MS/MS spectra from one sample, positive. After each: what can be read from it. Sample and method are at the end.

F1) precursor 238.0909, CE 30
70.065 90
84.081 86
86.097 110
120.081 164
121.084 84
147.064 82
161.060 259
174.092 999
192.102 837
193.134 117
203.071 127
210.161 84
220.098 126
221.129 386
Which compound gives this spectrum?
Small ions: 120.081 C8H10N+, 86.097 C5H12N+, 84.081 C5H10N+, 70.065 C4H8N+.

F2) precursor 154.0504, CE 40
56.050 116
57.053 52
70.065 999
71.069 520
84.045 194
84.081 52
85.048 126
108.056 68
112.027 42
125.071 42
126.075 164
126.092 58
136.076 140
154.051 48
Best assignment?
Best ion formula, uncertain: C7H8NO3+.
Peak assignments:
154.051: C7H8NO3+ precursor
84.045: C4H6NO+
70.065: C4H8N+
56.050: C3H6N+

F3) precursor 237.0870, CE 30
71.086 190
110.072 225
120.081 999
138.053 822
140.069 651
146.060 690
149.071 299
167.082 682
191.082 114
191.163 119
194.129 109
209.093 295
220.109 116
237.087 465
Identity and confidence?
Best ion formula, uncertain: C11H13N2O4+.
Chance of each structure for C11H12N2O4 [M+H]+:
NC(=O)C(=O)NC(Cc1ccccc1)C(=O)O (in silico): 0.11
not listed: 0.89
Peak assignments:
237.087: C11H13N2O4+ precursor
209.093: C10H13N2O3+
191.082: C10H11N2O2+
167.082: C8H11N2O2+
149.071: C8H9N2O+
146.060: C9H8NO+
120.081: C8H10N+

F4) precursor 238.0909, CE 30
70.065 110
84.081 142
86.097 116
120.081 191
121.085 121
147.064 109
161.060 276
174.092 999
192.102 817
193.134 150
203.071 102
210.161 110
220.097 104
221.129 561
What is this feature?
Small ions: 120.081 C8H10N+, 86.097 C5H12N+, 84.081 C5H10N+, 70.065 C4H8N+.

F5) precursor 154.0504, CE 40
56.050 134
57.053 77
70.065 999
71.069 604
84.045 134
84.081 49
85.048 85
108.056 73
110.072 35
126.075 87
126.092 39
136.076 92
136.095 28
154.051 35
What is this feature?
Best ion formula, uncertain: C7H8NO3+.
Peak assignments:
154.051: C7H8NO3+ precursor
84.045: C4H6NO+
70.065: C4H8N+
56.050: C3H6N+

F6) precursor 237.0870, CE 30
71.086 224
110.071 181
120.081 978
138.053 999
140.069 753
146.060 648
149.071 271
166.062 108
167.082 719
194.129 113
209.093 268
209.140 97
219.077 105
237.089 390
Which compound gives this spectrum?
Best ion formula, uncertain: C11H13N2O4+.
Chance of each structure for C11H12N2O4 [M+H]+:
NC(=O)C(=O)NC(Cc1ccccc1)C(=O)O (in silico): 0.11
not listed: 0.89
Peak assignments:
237.089: C11H13N2O4+ precursor
219.077: C11H11N2O3+
209.093: C10H13N2O3+
167.082: C8H11N2O2+
149.071: C8H9N2O+
146.060: C9H8NO+
120.081: C8H10N+

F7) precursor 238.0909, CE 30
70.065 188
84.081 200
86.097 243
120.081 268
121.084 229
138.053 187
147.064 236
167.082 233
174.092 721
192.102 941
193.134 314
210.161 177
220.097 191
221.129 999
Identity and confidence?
Small ions: 120.081 C8H10N+, 86.097 C5H12N+, 84.081 C5H10N+, 70.065 C4H8N+.

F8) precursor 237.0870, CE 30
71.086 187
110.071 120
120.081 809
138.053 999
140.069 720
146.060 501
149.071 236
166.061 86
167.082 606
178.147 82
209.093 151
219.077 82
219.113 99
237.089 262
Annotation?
Best ion formula, uncertain: C11H13N2O4+.
Chance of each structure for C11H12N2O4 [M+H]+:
NC(=O)C(=O)NC(Cc1ccccc1)C(=O)O (in silico): 0.11
not listed: 0.89
Peak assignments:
237.089: C11H13N2O4+ precursor
219.077: C11H11N2O3+
209.093: C10H13N2O3+
167.082: C8H11N2O2+
149.071: C8H9N2O+
146.060: C9H8NO+
120.081: C8H10N+

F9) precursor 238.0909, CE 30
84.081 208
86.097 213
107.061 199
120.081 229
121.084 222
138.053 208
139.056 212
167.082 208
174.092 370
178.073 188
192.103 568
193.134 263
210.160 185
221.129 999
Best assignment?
Small ions: 120.081 C8H10N+, 86.097 C5H12N+, 84.081 C5H10N+.

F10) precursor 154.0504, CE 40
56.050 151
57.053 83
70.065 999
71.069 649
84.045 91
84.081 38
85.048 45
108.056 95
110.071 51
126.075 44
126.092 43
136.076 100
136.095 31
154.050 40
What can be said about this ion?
Best ion formula, uncertain: C7H8NO3+.
Peak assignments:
154.050: C7H8NO3+ precursor
84.045: C4H6NO+
70.065: C4H8N+
56.050: C3H6N+

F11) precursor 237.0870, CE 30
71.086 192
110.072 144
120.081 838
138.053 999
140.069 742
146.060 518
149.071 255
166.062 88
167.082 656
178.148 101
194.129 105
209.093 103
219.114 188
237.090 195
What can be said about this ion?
Best ion formula, uncertain: C11H13N2O4+.

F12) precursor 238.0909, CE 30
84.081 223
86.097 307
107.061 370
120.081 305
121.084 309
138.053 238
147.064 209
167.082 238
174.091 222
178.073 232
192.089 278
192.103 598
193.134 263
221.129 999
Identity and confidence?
Small ions: 120.081 C8H10N+, 86.097 C5H12N+, 84.081 C5H10N+.

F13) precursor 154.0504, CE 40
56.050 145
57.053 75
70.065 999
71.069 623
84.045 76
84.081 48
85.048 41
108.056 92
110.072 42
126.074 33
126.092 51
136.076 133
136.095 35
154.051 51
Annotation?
Best ion formula, uncertain: C7H8NO3+.
Peak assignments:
154.051: C7H8NO3+ precursor
84.045: C4H6NO+
70.065: C4H8N+
56.050: C3H6N+

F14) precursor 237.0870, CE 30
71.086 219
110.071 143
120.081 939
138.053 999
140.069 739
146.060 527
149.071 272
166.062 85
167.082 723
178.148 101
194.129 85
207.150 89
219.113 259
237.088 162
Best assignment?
Composition C11H13N2O4+; not identified further. This scan alone may not settle the call.

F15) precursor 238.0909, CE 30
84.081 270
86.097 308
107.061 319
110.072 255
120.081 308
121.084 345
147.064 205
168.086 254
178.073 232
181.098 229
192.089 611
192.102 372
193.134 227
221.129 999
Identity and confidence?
Best ion formula, uncertain: C11H13N2O4+. The selected precursor is its M+1 isotope peak.

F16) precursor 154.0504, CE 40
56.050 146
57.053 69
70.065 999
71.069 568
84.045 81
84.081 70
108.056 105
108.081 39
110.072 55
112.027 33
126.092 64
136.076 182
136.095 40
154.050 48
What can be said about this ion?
Best ion formula, uncertain: C7H8NO3+.
Peak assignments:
154.050: C7H8NO3+ precursor
84.045: C4H6NO+
70.065: C4H8N+
56.050: C3H6N+

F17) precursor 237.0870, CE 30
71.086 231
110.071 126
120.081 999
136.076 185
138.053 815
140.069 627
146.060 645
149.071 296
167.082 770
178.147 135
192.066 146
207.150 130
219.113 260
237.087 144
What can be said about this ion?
C11H13N2O4+; most likely C11H12N2O4 as [M+H]+. No structure assigned.
Chance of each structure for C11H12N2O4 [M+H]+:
Formylkynurenine, NC(CC(=O)c1ccccc1NC=O)C(=O)O: 0.21
4-(2-aminophenyl)-2-formamido-4-oxobutanoic acid, Nc1ccccc1C(=O)CC(NC=O)C(=O)O: 0.04
not listed: 0.75
Peak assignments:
237.087: C11H13N2O4+ precursor
192.066: C10H10NO3+
167.082: C8H11N2O2+
149.071: C8H9N2O+
146.060: C9H8NO+
136.076: C8H10NO+
120.081: C8H10N+

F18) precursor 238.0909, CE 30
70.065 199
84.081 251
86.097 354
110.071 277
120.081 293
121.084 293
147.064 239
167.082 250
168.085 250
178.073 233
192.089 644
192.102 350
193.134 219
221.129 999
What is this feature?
Small ions: 120.081 C8H10N+, 110.071 C5H8N3+, 86.097 C5H12N+, 84.081 C5H10N+, 70.065 C4H8N+.

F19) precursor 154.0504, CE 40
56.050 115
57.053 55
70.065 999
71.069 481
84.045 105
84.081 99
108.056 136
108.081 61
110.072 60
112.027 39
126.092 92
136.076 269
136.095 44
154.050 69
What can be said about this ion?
Best ion formula, uncertain: C7H8NO3+.
Peak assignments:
154.050: C7H8NO3+ precursor
84.045: C4H6NO+
70.065: C4H8N+
56.050: C3H6N+

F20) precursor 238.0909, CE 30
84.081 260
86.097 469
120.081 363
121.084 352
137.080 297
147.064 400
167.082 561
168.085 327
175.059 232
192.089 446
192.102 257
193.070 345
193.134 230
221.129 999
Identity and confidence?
Best ion formula, uncertain: C11H13N2O4+. The selected precursor is its M+1 isotope peak.

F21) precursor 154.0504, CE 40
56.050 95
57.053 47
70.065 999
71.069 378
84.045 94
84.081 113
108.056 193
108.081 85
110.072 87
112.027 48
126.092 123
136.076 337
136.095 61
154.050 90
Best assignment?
Best ion formula, uncertain: C7H8NO3+.

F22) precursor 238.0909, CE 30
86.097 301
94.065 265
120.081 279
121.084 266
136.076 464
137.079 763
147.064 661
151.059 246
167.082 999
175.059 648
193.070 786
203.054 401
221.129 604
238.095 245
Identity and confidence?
Composition C11H13N2O4+; not identified further. The selected precursor is its M+1 isotope peak.

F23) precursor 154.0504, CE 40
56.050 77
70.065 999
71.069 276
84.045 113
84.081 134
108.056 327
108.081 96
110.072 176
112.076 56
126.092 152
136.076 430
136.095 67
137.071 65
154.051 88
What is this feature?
Best ion formula, uncertain: C7H8NO3+.

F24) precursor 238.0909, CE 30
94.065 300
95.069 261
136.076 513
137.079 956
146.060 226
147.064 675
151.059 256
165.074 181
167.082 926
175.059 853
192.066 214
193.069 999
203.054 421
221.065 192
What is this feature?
Composition C11H13N2O4+; not identified further. The selected precursor is its M+1 isotope peak.

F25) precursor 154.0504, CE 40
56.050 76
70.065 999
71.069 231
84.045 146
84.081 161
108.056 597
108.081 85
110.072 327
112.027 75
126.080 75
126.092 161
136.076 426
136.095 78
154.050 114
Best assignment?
Best ion formula, uncertain: C7H8NO3+.

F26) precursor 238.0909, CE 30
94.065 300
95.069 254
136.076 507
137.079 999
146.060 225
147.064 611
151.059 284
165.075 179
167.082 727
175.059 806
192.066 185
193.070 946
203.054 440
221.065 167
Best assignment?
Composition C11H13N2O4+; not identified further. The selected precursor is its M+1 isotope peak.

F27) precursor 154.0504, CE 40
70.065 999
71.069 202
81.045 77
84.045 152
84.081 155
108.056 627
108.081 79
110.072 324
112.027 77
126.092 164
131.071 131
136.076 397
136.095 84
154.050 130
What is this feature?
Best ion formula, uncertain: C7H8NO3+.

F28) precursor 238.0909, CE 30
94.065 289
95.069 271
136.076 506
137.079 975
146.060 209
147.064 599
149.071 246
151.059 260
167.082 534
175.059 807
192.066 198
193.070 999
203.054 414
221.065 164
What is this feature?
Composition C11H13N2O4+; not identified further. The selected precursor is its M+1 isotope peak.

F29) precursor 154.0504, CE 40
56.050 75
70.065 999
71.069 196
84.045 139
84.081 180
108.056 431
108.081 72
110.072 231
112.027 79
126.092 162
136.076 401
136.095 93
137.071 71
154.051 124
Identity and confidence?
Best ion formula, uncertain: C7H8NO3+.

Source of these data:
Sample origin: Bacteroides uniformis
Acquired on: Thermo Orbitrap Exploris 480
Material: culture supernatant
Medium: tryptic soy broth
Strain: strain D6
This injection: condition: MECFS; sample source: Human gut bacteria; chromatography: Reversed phase; CORTECS UPLC T3 (50 x 2.1mm, 1.6um)
Dataset: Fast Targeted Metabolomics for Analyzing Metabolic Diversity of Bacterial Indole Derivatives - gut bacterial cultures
